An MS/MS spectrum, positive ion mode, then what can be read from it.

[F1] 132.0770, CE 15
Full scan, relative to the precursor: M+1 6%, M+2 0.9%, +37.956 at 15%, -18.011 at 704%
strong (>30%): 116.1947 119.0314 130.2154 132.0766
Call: Composition C4H10N3O2+; not identified further. A better scan would help confirm this. Much of the strong signal is not assigned to this ion. RT = 0.7 min

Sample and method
Acquired on: Waters SYNAPT G2-S
